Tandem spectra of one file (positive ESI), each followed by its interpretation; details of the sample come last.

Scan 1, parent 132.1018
58.0655;0.15 = C3H8N+ (C3H6O2 lost)|59.0733;0.15|60.0811;0.01|81.0448;0.04|82.0526;0.01
85.0840;0.01|87.0262;0.01|87.0440;0.01 = C4H7O2+ (C2H7N lost)|90.0549;0.01|100.0245;0.01
103.0239;0.01|112.0214;0.07|113.0292;0.05|114.0912;0.01 = C6H12NO+ (H2O lost)|115.0238;0.01
122.0711;0.01|123.0789;0.13|124.0543;0.01|125.0293;0.01|126.0372;0.01
132.1017;1.00 = precursor
Ion formula C6H14NO2+; adduct and structure open. A better scan would help confirm this. Estimated probability 0.97. RT = 0.3 min

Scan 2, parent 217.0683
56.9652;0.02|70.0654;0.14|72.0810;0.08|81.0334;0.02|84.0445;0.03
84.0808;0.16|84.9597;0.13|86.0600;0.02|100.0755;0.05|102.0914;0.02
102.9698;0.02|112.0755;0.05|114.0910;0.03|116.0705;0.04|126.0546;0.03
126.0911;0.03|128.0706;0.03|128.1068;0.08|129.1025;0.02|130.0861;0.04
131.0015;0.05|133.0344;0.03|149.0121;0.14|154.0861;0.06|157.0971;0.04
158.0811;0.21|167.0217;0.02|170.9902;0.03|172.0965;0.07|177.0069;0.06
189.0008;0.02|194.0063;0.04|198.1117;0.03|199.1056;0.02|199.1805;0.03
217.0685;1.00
Small ions: 112.0755 C6H10NO+, 86.0600 C4H8NO+, 84.0445 C4H6NO+, 81.0334 C5H5O+, 70.0654 C4H8N+. No formula scored well. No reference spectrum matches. RT = 0.3 min

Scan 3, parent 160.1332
55.0547;0.12 = C4H7+ (C4H11NO2 lost)|59.0495;0.02|60.0812;0.34 = C3H10N+ (C5H8O2 lost)|70.0654;0.02|83.0492;0.08 = C5H7O+ (C3H11NO lost)
85.0135;0.04|96.0806;0.02|101.0596;0.55 = C5H9O2+ (C3H9N lost)|102.0628;0.02|103.0239;0.13
105.0032;0.02|114.0549;0.02|114.0912;0.06 = C6H12NO+ (C2H6O lost)|115.0238;0.03|121.0343;0.04
131.0188;0.03|133.0344;0.68|143.0187;0.01|151.0450;0.18|160.1331;1.00 = precursor
Ion formula C8H18NO2+; adduct and structure open. A better scan would help confirm this. Estimated probability 0.98. RT = 0.3 min

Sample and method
Sample origin: Mus musculus
Instrument: Q Exactive
Preparation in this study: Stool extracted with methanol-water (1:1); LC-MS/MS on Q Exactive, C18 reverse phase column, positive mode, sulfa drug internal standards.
This injection: method: C18 reverse phase, positive mode, Q Exactive; sleep: ad libitum; time: post stress; material: stool; treatment: BBS (control); strain: C57BL/6N; extract: methanol-water (1:1); latitude and longitude as deposited: 42.06 N, 87.67 W
Project: ONR Primary - Stool
